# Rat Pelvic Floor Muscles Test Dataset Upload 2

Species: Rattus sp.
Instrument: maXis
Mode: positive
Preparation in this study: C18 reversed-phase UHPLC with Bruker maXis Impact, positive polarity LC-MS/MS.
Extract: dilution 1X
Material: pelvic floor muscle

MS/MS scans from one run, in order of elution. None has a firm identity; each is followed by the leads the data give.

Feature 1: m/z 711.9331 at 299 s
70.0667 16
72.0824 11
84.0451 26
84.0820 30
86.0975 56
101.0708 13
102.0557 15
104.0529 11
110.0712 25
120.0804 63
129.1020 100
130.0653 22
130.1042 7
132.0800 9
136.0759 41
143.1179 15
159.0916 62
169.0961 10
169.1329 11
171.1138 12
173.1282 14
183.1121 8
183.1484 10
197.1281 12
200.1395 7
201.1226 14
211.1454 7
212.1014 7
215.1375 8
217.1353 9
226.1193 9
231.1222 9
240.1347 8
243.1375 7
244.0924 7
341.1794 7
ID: By mass alone: 173.1282 C8H17N2O2+, 159.0916 C10H11N2+, 143.1179 C7H15N2O+, 136.0759 C8H10NO+, 132.0800 C9H10N+, 130.0653 C9H8N+, 129.1020 C6H13N2O+, 120.0804 C8H10N+, 110.0712 C5H8N3+, 101.0708 C4H9N2O+. Commonly read as 159.0916 (tryptophan immonium), 136.0759 (tyrosine immonium), 130.0653 (indole methylene), though other structures fit. No confident formula. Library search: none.

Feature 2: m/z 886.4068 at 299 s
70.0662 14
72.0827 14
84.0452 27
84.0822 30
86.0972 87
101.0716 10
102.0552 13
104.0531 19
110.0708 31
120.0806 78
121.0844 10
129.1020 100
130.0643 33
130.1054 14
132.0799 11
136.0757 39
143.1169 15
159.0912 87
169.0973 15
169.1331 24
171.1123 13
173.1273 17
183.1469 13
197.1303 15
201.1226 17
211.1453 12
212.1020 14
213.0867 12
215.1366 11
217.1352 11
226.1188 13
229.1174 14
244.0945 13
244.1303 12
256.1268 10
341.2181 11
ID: Tentative composition C44H56N9O11+.
Peak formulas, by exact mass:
- 84.0452 = C4H6NO+
- 86.0972 = C5H12N+
- 101.0716 = C4H9N2O+
- 102.0552 = C4H8NO2+
- 110.0708 = C5H8N3+
- 120.0806 = C8H10N+
- 129.1020 = C6H13N2O+
- 130.0643 = C9H8N+
- 132.0799 = C9H10N+
- 136.0757 = C8H10NO+
- 143.1169 = C7H15N2O+
- 159.0912 = C10H11N2+
- 169.0973 = C8H13N2O2+
- 169.1331 = C9H17N2O+
- 171.1123 = C8H15N2O2+
- 201.1226 = C9H17N2O3+
- 212.1020 = C9H14N3O3+
- 213.0867 = C9H13N2O4+
- 226.1188 = C10H16N3O3+
- 229.1174 = C10H17N2O4+
- 244.0945 = C10H10N7O+
- 244.1303 = C11H14N7+

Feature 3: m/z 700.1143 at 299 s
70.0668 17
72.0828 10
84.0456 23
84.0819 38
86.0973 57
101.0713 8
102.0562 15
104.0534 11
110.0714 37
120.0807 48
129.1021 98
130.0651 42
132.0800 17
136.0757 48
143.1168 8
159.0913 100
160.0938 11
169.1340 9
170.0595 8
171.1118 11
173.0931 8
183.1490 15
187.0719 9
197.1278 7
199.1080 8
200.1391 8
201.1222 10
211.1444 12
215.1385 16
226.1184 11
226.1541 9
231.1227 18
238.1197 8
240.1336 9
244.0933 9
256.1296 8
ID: By mass alone: 169.1340 C9H17N2O+, 159.0913 C10H11N2+, 136.0757 C8H10NO+, 132.0800 C9H10N+, 130.0651 C9H8N+, 129.1021 C6H13N2O+, 120.0807 C8H10N+, 101.0713 C4H9N2O+. Commonly read as 159.0913 (tryptophan immonium), 136.0757 (tyrosine immonium), 130.0651 (indole methylene), though other structures fit. No confident formula. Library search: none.

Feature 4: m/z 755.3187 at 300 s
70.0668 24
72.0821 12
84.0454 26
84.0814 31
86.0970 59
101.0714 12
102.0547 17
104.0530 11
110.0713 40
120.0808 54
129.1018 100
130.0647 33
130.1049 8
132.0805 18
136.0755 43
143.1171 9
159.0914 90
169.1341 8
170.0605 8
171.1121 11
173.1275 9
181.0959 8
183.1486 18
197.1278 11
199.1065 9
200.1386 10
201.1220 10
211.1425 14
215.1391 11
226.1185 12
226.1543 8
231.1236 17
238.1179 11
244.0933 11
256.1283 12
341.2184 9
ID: By mass alone: 169.1341 C9H17N2O+, 159.0914 C10H11N2+, 136.0755 C8H10NO+, 132.0805 C9H10N+, 130.0647 C9H8N+, 120.0808 C8H10N+, 110.0713 C5H8N3+, 102.0547 C4H8NO2+, 101.0714 C4H9N2O+, 86.0970 C5H12N+, 84.0814 C5H10N+. Commonly read as 159.0914 (tryptophan immonium), 136.0755 (tyrosine immonium), 130.0647 (indole methylene), though other structures fit. No confident formula. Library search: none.

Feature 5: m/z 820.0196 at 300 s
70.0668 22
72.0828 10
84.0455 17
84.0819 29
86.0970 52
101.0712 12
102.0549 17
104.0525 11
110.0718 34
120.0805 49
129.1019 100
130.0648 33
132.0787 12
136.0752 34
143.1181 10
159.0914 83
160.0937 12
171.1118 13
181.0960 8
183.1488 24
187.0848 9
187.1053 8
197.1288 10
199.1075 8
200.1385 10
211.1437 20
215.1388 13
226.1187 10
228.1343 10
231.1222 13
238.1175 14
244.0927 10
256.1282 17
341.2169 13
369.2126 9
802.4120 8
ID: By mass alone: 159.0914 C10H11N2+, 143.1181 C7H15N2O+, 130.0648 C9H8N+, 120.0805 C8H10N+, 102.0549 C4H8NO2+, 101.0712 C4H9N2O+, 86.0970 C5H12N+. Commonly read as 159.0914 (tryptophan immonium), 130.0648 (indole methylene), 120.0805 (phenylalanine immonium), though other structures fit. No confident formula. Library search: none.

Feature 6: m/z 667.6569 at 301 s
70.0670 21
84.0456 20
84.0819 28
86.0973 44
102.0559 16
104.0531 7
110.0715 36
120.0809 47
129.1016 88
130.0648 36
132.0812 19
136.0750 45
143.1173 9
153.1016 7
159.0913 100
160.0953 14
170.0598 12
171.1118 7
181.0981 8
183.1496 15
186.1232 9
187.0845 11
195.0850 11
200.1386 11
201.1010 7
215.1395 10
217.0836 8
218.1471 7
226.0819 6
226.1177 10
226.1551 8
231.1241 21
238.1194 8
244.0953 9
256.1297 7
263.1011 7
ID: By mass alone: 159.0913 C10H11N2+, 132.0812 C9H10N+, 130.0648 C9H8N+, 120.0809 C8H10N+. Commonly read as 159.0913 (tryptophan immonium), 130.0648 (indole methylene), 120.0809 (phenylalanine immonium), though other structures fit. No confident formula. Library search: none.

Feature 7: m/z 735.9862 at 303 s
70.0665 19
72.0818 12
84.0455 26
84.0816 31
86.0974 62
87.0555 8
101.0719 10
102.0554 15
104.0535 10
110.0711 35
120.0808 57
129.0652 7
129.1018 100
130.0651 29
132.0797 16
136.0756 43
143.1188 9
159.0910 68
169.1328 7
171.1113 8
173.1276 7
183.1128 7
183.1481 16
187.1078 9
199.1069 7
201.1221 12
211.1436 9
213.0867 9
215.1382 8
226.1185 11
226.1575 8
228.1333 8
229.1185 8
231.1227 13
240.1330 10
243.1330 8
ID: By mass alone: 159.0910 C10H11N2+, 136.0756 C8H10NO+, 130.0651 C9H8N+, 129.0652 C5H9N2O2+, 120.0808 C8H10N+, 110.0711 C5H8N3+, 102.0554 C4H8NO2+, 87.0555 C3H7N2O+. Commonly read as 159.0910 (tryptophan immonium), 136.0756 (tyrosine immonium), 130.0651 (indole methylene), though other structures fit. No confident formula. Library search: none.

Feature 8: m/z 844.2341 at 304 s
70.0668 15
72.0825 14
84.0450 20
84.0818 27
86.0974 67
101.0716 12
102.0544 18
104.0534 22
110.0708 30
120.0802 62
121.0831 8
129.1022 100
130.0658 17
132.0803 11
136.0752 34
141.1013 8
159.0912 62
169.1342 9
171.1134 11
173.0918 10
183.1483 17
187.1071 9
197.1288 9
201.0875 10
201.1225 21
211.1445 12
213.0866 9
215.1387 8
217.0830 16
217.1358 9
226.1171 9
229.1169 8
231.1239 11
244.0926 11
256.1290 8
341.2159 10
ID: By mass alone: 173.0918 C7H13N2O3+, 169.1342 C9H17N2O+, 159.0912 C10H11N2+, 132.0803 C9H10N+, 129.1022 C6H13N2O+, 120.0802 C8H10N+, 110.0708 C5H8N3+, 102.0544 C4H8NO2+, 101.0716 C4H9N2O+, 84.0450 C4H6NO+. Commonly read as 159.0912 (tryptophan immonium), 120.0802 (phenylalanine immonium), 110.0708 (histidine immonium), though other structures fit. No confident formula. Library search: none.

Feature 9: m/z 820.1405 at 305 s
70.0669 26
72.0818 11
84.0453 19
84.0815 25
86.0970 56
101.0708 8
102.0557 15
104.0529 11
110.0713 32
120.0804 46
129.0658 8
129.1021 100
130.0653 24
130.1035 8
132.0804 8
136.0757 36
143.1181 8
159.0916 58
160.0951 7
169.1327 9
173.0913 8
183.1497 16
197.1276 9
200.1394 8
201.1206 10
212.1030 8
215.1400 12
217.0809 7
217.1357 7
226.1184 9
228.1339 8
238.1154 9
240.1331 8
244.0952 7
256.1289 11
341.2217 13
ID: By mass alone: 173.0913 C7H13N2O3+, 159.0916 C10H11N2+, 143.1181 C7H15N2O+, 136.0757 C8H10NO+, 132.0804 C9H10N+, 130.0653 C9H8N+, 129.1021 C6H13N2O+, 129.0658 C5H9N2O2+, 120.0804 C8H10N+, 110.0713 C5H8N3+, 101.0708 C4H9N2O+, 86.0970 C5H12N+. Commonly read as 159.0916 (tryptophan immonium), 136.0757 (tyrosine immonium), 130.0653 (indole methylene), though other structures fit. No confident formula. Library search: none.

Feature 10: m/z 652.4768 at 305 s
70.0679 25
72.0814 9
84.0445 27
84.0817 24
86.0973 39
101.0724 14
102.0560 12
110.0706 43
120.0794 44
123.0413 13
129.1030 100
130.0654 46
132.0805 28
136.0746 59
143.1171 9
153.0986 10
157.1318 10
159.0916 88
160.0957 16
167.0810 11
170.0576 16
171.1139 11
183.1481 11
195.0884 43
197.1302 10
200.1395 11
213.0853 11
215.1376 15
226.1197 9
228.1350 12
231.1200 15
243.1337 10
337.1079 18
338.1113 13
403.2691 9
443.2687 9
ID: By mass alone: 159.0916 C10H11N2+, 132.0805 C9H10N+, 130.0654 C9H8N+, 110.0706 C5H8N3+, 84.0445 C4H6NO+, 72.0814 C4H10N+. Commonly read as 159.0916 (tryptophan immonium), 130.0654 (indole methylene), 110.0706 (histidine immonium), though other structures fit. No confident formula. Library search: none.

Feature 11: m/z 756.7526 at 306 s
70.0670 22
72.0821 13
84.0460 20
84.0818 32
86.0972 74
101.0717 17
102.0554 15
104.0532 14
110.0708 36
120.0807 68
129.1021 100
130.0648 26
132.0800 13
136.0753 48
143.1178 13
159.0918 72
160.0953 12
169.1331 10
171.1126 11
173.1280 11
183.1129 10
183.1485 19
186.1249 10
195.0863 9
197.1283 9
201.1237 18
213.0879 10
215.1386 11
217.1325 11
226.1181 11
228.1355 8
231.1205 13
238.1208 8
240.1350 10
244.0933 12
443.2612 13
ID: By mass alone: 171.1126 C8H15N2O2+, 159.0918 C10H11N2+, 143.1178 C7H15N2O+, 132.0800 C9H10N+, 130.0648 C9H8N+, 129.1021 C6H13N2O+, 120.0807 C8H10N+, 110.0708 C5H8N3+, 102.0554 C4H8NO2+. Commonly read as 159.0918 (tryptophan immonium), 130.0648 (indole methylene), 120.0807 (phenylalanine immonium), though other structures fit. No confident formula. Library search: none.

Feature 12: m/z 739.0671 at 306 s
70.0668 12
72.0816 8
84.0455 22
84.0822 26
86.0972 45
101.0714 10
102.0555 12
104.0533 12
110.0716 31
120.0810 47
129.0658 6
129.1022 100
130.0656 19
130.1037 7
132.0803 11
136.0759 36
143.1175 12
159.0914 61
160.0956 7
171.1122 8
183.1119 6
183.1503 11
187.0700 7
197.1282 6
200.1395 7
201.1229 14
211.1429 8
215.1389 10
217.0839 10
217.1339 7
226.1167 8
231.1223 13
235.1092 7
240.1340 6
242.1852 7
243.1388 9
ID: By mass alone: 159.0914 C10H11N2+, 136.0759 C8H10NO+, 132.0803 C9H10N+, 130.0656 C9H8N+, 129.1022 C6H13N2O+, 129.0658 C5H9N2O2+, 120.0810 C8H10N+, 102.0555 C4H8NO2+, 101.0714 C4H9N2O+. Commonly read as 159.0914 (tryptophan immonium), 136.0759 (tyrosine immonium), 130.0656 (indole methylene), though other structures fit. No confident formula. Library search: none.

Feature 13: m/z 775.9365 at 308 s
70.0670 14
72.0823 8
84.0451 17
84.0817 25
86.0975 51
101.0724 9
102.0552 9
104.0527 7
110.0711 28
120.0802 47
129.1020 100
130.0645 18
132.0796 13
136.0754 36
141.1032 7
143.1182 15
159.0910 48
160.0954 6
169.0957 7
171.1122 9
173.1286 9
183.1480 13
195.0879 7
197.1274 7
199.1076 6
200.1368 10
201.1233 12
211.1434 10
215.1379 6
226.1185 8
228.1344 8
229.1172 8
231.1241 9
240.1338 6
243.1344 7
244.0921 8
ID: By mass alone: 173.1286 C8H17N2O2+, 159.0910 C10H11N2+, 143.1182 C7H15N2O+, 136.0754 C8H10NO+, 130.0645 C9H8N+, 129.1020 C6H13N2O+, 120.0802 C8H10N+, 110.0711 C5H8N3+, 102.0552 C4H8NO2+. Commonly read as 159.0910 (tryptophan immonium), 136.0754 (tyrosine immonium), 130.0645 (indole methylene), though other structures fit. No confident formula. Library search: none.

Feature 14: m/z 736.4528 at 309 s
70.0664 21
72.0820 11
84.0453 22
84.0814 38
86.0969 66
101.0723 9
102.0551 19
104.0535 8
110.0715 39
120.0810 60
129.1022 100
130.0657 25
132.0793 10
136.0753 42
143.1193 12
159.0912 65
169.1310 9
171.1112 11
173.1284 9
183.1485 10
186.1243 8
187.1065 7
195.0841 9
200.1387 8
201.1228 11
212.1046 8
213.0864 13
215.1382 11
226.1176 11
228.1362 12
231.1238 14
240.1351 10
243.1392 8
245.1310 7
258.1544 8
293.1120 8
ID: By mass alone: 173.1284 C8H17N2O2+, 159.0912 C10H11N2+, 130.0657 C9H8N+, 129.1022 C6H13N2O+, 120.0810 C8H10N+, 102.0551 C4H8NO2+, 86.0969 C5H12N+, 84.0814 C5H10N+. Commonly read as 159.0912 (tryptophan immonium), 130.0657 (indole methylene), 120.0810 (phenylalanine immonium), though other structures fit. No confident formula. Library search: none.

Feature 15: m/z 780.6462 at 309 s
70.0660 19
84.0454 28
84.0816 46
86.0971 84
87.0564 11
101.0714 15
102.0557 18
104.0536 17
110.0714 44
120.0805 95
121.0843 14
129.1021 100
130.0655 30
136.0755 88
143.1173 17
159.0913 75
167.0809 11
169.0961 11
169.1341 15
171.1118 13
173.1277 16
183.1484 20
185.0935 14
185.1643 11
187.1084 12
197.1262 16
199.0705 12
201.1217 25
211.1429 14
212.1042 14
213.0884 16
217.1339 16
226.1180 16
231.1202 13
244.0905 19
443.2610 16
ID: By mass alone: 169.1341 C9H17N2O+, 159.0913 C10H11N2+, 136.0755 C8H10NO+, 130.0655 C9H8N+, 129.1021 C6H13N2O+, 120.0805 C8H10N+, 110.0714 C5H8N3+, 101.0714 C4H9N2O+, 86.0971 C5H12N+. Commonly read as 159.0913 (tryptophan immonium), 136.0755 (tyrosine immonium), 130.0655 (indole methylene), though other structures fit. No confident formula. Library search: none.
